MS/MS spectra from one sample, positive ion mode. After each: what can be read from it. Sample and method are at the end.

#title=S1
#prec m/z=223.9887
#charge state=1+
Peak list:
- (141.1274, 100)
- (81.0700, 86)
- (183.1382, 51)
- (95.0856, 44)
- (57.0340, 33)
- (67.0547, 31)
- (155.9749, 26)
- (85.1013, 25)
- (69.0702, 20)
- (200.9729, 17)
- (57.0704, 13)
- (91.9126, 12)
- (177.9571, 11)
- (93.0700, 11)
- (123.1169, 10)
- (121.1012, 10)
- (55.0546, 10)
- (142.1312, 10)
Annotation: Reads as inorganic or metal-containing ion. A better scan would help confirm this. Retention time: 425 s.

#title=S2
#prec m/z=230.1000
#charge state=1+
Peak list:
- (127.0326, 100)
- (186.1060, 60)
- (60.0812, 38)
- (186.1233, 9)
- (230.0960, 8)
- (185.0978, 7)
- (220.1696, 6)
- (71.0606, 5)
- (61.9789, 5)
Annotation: Low-mass fragments fit 71.0606 C3H7N2+, 60.0812 C3H10N+. Retention time: 146 s.

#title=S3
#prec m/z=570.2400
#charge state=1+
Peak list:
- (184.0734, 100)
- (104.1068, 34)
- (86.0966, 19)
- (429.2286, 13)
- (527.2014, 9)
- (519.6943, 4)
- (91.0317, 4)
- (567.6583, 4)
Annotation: Low-mass fragments fit 104.1068 C5H14NO+, 86.0966 C5H12N+. Retention time: 268 s.

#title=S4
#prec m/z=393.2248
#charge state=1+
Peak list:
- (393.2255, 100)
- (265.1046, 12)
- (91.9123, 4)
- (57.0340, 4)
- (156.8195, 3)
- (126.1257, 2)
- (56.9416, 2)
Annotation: Ion C20H34NaO6+, likely [M+Na]+ of C20H34O6; structure open. Retention time: 286 s.
Peak assignments: 393.2255 = C20H34NaO6+ precursor; 265.1046 = C12H18NaO5+; 57.0340 = C3H5O+

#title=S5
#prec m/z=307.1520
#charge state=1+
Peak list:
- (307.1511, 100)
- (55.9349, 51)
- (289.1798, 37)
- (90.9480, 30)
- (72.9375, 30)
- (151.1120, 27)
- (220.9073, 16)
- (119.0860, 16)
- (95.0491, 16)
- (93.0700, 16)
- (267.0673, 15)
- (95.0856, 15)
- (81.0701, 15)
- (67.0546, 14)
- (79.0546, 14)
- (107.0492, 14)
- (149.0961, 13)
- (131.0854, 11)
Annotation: Ion formula probably C15H24NaO5+. Another ion of the same compound would help confirm this. Retention time: 262 s.
Peak assignments: 307.1511 = C15H24NaO5+ precursor; 151.1120 = C10H15O+; 149.0961 = C10H13O+; 131.0854 = C10H11+; 119.0860 = C9H11+; 107.0492 = C7H7O+; 95.0856 = C7H11+; 95.0491 = C6H7O+; 93.0700 = C7H9+; 81.0701 = C6H9+; 79.0546 = C6H7+; 67.0546 = C5H7+

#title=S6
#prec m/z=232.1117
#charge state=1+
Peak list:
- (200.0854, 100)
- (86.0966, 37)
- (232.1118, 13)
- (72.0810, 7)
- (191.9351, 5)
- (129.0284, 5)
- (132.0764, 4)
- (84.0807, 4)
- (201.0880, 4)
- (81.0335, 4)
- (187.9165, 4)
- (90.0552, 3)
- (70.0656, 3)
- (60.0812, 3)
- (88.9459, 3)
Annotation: Formula candidates: C9H18N3O2S+ 0.42. Mass differences fit CH4O to 200.0854. Low-mass fragments fit 86.0966 C5H12N+, 72.0810 C4H10N+. Retention time: 21 s.

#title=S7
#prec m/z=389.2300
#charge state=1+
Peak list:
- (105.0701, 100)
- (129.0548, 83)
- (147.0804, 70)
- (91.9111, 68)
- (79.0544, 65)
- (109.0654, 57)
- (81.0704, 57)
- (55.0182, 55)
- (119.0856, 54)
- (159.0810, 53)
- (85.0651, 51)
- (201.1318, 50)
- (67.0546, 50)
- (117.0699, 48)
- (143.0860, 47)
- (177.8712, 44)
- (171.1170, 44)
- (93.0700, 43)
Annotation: Ion C21H34NaO5+, likely [M+Na]+ of C21H34O5; structure open. Retention time: 282 s.
Ranked candidates for C21H34O5 [M+Na]+: CC12CCC(O)CC1CCC1C2C(O)CC2(C)C1CCC2(O)C(=O)CO, p=23%; other, p=77%
Peak assignments: 171.1170 = C13H15+; 159.0810 = C11H11O+; 147.0804 = C10H11O+; 143.0860 = C11H11+; 129.0548 = C6H9O3+; 119.0856 = C9H11+; 117.0699 = C9H9+; 109.0654 = C7H9O+; 105.0701 = C8H9+; 93.0700 = C7H9+; 85.0651 = C5H9O+; 81.0704 = C6H9+; 79.0544 = C6H7+; 67.0546 = C5H7+; 55.0182 = C3H3O+

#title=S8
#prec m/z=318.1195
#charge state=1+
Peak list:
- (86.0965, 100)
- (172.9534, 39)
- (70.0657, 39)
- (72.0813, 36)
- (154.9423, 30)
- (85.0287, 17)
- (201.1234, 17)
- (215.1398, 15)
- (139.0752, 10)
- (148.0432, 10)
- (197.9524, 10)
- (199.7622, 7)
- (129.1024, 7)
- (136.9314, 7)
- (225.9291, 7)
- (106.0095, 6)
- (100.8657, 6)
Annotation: Low-mass fragments fit 86.0965 C5H12N+, 85.0287 C4H5O2+, 72.0813 C4H10N+, 70.0657 C4H8N+. Retention time: 22 s.

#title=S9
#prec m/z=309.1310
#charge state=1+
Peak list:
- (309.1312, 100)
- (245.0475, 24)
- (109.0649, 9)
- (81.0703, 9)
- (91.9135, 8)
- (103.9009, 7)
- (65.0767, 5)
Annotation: Ion formula probably C14H22NaO6+. A better scan would help confirm this. Retention time: 196 s.

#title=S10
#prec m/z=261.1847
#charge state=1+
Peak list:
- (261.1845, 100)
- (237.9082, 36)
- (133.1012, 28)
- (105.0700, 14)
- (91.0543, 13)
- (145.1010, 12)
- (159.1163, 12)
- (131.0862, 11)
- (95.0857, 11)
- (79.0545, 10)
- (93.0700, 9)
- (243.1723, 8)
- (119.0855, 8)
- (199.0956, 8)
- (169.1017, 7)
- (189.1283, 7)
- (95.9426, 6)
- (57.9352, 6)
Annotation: Composition C17H25O2+; not identified further. Retention time: 293 s.
Peak assignments: 261.1845 = C17H25O2+ precursor; 189.1283 = C13H17O+ (loss of C4H8O); 159.1163 = C12H15+; 145.1010 = C11H13+; 133.1012 = C10H13+; 131.0862 = C10H11+; 119.0855 = C9H11+; 105.0700 = C8H9+; 95.0857 = C7H11+; 93.0700 = C7H9+; 91.0543 = C7H7+; 79.0545 = C6H7+

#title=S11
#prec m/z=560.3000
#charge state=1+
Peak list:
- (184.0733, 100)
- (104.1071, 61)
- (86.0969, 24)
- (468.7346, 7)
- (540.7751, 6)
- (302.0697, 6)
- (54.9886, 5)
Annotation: Formula candidates: C26H46N3O8S+ 0.14. Low-mass fragments fit 104.1071 C5H14NO+, 86.0969 C5H12N+. Retention time: 253 s.

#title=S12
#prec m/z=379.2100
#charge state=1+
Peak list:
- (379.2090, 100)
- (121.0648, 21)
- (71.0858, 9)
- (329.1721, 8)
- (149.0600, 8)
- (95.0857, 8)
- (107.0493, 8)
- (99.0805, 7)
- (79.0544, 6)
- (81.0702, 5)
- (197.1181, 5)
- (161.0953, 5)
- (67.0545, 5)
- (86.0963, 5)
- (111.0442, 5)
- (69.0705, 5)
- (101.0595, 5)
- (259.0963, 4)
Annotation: Low-mass fragments fit 121.0648 C8H9O+, 111.0442 C6H7O2+, 107.0493 C7H7O+, 101.0595 C5H9O2+, 99.0805 C6H11O+, 95.0857 C7H11+, 86.0963 C5H12N+, 81.0702 C6H9+, 79.0544 C6H7+, 71.0858 C5H11+, 69.0705 C5H9+, 67.0545 C5H7+. Retention time: 303 s.

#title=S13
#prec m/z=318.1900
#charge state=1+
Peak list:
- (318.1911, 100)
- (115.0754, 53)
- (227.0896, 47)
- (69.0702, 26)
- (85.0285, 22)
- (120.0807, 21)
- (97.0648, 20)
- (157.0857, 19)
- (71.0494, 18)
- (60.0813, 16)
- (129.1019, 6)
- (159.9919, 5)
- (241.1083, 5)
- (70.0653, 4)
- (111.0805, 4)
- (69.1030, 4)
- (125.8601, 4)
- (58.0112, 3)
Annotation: A weak lead: CAR 8:1;O2, C15H27NO6, [M+H]+. Retention time: 33 s.
Peak assignments: 318.1911 = C15H28NO6+ precursor; 157.0857 = C8H13O3+; 120.0807 = C8H10N+; 115.0754 = C6H11O2+; 111.0805 = C7H11O+; 97.0648 = C6H9O+; 85.0285 = C4H5O2+; 71.0494 = C4H7O+; 70.0653 = C4H8N+; 69.0702 = C5H9+; 60.0813 = C3H10N+

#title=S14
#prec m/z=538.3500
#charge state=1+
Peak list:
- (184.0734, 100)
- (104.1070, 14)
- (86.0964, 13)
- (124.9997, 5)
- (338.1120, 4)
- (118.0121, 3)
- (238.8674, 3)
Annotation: Probably LPC 18:1;O, C26H52NO8P, as [M+H]+. Retention time: 362 s.
Peak assignments: 184.0734 = C5H15NO4P+; 124.9997 = C2H6O4P+; 104.1070 = C5H14NO+; 86.0964 = C5H12N+

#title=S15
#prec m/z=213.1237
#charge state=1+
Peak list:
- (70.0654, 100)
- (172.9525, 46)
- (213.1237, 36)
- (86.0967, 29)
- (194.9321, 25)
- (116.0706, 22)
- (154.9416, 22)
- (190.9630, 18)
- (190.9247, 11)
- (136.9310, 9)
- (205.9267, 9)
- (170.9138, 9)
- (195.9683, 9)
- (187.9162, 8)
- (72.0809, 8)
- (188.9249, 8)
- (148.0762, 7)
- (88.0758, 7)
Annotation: Ion C10H17N2O3+, likely [M+H]+ of C10H16N2O3; structure open. Class: Carboxylic acids and derivatives. Retention time: 27 s.
Peak assignments: 213.1237 = C10H17N2O3+ precursor; 148.0762 = C9H10NO+ (loss of CH7NO2); 116.0706 = C5H10NO2+ (loss of C5H7NO); 88.0758 = C4H10NO+; 86.0967 = C5H12N+; 72.0809 = C4H10N+; 70.0654 = C4H8N+

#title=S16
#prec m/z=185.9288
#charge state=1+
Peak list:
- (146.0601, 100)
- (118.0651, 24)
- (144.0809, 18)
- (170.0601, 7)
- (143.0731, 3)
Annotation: No annotation. Retention time: 58 s.

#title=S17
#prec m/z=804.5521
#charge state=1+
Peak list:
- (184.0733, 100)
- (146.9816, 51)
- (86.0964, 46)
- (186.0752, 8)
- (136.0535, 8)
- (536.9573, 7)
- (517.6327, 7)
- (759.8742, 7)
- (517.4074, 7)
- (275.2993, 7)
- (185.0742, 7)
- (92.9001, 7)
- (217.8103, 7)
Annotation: Ion formula probably C44H80NNaO8P+. Class: Glycerophospholipids. Retention time: 524 s.
Peak assignments: 146.9816 = C2H5NaO4P+; 86.0964 = C5H12N+

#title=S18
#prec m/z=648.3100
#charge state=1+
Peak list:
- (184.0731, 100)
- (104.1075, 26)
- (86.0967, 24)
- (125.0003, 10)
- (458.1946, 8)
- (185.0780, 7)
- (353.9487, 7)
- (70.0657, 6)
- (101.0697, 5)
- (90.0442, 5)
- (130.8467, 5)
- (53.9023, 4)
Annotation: Ion formula probably C28H52NNaO12P+. Another ion of the same compound would help confirm this. Retention time: 185 s.
Peak assignments: 104.1075 = C5H14NO+; 86.0967 = C5H12N+; 70.0657 = C4H8N+

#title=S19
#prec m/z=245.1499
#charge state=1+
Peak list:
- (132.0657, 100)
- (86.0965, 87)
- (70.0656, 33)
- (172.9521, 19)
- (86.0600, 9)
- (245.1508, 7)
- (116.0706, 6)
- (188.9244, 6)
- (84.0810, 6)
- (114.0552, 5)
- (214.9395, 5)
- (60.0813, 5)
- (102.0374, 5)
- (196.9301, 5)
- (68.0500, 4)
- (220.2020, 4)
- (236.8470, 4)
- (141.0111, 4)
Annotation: [M+H]+ of C11H20N2O4; a weak lead is CC(C)CC(N)C(=O)N1CC(O)CC1C(=O)O or something close to it. Class: Carboxylic acids and derivatives. Retention time: 26 s.
Ranked candidates for C11H20N2O4 [M+H]+: CC(C)CC(N)C(=O)N1CC(O)CC1C(=O)O, p=66%; isoleucyl-hydroxyproline, CCC(C)C(N)C(=O)N1CC(O)CC1C(=O)O, p=13%; other, p=21%
Peak assignments: 245.1508 = C11H21N2O4+ precursor; 132.0657 = C5H10NO3+; 116.0706 = C5H10NO2+; 114.0552 = C5H8NO2+; 86.0965 = C5H12N+; 86.0600 = C4H8NO+; 84.0810 = C5H10N+; 70.0656 = C4H8N+; 68.0500 = C4H6N+; 60.0813 = C3H10N+

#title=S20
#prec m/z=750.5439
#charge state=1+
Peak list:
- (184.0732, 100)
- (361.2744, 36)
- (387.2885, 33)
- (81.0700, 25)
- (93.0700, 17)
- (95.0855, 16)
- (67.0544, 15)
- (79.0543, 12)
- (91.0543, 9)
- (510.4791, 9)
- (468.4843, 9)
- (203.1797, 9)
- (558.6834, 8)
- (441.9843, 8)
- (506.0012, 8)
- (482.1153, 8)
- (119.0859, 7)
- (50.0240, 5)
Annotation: Ion formula probably C43H77NO7P+. Class: Glycerophospholipids. Retention time: 486 s.
Peak assignments: 387.2885 = C25H39O3+; 361.2744 = C23H37O3+; 203.1797 = C15H23+; 184.0732 = C5H15NO4P+; 119.0859 = C9H11+; 95.0855 = C7H11+; 93.0700 = C7H9+; 91.0543 = C7H7+; 81.0700 = C6H9+; 79.0543 = C6H7+; 67.0544 = C5H7+

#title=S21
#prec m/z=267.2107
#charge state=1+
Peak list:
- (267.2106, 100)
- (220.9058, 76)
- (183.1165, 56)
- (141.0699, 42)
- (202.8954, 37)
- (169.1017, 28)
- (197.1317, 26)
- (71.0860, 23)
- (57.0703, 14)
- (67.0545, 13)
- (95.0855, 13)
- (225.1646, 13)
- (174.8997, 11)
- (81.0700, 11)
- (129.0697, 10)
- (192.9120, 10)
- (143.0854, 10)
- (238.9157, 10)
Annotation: Ion formula probably C20H27+. Retention time: 446 s.
Peak assignments: 267.2106 = C20H27+ precursor; 225.1646 = C17H21+ (loss of C3H6); 197.1317 = C15H17+ (loss of C5H10); 183.1165 = C14H15+ (loss of C6H12); 169.1017 = C13H13+ (loss of C7H14); 143.0854 = C11H11+; 141.0699 = C11H9+; 129.0697 = C10H9+; 95.0855 = C7H11+; 81.0700 = C6H9+; 71.0860 = C5H11+; 67.0545 = C5H7+; 57.0703 = C4H9+

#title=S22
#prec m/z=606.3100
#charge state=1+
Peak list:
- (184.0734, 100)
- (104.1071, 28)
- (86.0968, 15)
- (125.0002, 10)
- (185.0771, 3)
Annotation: Low-mass fragments fit 104.1071 C5H14NO+, 86.0968 C5H12N+. Retention time: 218 s.

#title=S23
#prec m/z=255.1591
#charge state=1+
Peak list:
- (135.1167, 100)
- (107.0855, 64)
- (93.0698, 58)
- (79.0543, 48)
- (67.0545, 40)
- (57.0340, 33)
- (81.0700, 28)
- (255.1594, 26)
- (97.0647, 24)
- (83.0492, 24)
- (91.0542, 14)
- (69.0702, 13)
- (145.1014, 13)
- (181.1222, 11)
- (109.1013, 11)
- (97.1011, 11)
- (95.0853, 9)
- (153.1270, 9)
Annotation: Ion C14H23O4+, likely [M+H]+ of C14H22O4; structure open. Retention time: 230 s.
Peak assignments: 255.1594 = C14H23O4+ precursor; 181.1222 = C11H17O2+ (loss of C3H6O2); 153.1270 = C10H17O+; 145.1014 = C11H13+; 135.1167 = C10H15+; 109.1013 = C8H13+; 107.0855 = C8H11+; 97.1011 = C7H13+; 97.0647 = C6H9O+; 95.0853 = C7H11+; 93.0698 = C7H9+; 91.0542 = C7H7+; 83.0492 = C5H7O+; 81.0700 = C6H9+; 79.0543 = C6H7+; 69.0702 = C5H9+; 67.0545 = C5H7+; 57.0340 = C3H5O+

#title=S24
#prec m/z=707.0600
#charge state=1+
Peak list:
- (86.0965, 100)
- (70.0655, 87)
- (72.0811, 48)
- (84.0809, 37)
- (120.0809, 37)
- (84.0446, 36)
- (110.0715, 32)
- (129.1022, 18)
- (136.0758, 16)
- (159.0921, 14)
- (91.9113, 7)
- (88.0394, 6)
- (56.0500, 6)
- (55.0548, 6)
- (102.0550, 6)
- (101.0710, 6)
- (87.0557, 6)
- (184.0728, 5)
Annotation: Low-mass fragments fit 159.0921 C10H11N2+, 136.0758 C8H10NO+, 129.1022 C6H13N2O+, 120.0809 C8H10N+, 110.0715 C5H8N3+, 102.0550 C4H8NO2+, 101.0710 C4H9N2O+, 88.0394 C3H6NO2+, 87.0557 C3H7N2O+, 86.0965 C5H12N+, 84.0809 C5H10N+, 84.0446 C4H6NO+, 72.0811 C4H10N+, 70.0655 C4H8N+, 56.0500 C3H6N+, 55.0548 C4H7+. Retention time: 277 s.

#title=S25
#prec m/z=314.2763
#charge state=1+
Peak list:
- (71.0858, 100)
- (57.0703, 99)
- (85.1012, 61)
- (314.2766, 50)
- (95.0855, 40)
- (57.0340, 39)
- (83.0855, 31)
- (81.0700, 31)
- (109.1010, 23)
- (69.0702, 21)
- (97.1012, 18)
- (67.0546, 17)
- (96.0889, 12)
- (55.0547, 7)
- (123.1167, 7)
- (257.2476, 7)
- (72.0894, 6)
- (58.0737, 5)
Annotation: Low-mass fragments fit 109.1010 C8H13+, 97.1012 C7H13+, 95.0855 C7H11+, 85.1012 C6H13+, 83.0855 C6H11+, 81.0700 C6H9+, 71.0858 C5H11+, 69.0702 C5H9+, 67.0546 C5H7+, 57.0703 C4H9+, 57.0340 C3H5O+, 55.0547 C4H7+. Retention time: 363 s.

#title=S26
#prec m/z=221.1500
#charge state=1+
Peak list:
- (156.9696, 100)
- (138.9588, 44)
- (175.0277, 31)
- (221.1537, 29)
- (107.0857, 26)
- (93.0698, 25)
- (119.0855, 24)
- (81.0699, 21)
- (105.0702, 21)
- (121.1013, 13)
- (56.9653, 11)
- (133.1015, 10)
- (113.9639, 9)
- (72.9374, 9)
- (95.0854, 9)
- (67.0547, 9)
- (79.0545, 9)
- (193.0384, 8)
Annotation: Low-mass fragments fit 95.0854 C7H11+, 81.0699 C6H9+, 67.0547 C5H7+. Retention time: 337 s.

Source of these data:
Source: Mus musculus
Instrument: Q Exactive
Preparation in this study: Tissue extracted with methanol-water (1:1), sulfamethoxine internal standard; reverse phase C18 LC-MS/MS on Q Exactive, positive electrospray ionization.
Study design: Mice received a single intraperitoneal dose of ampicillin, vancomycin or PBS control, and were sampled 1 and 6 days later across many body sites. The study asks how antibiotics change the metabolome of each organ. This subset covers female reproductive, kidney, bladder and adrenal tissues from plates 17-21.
Sample metadata: extract: methanol-water (1:1); material: kidney; sex: female; method: C18 reverse phase, positive ESI, Q Exactive
Title: ABX 3D Mouse Plates 17-21
MassIVE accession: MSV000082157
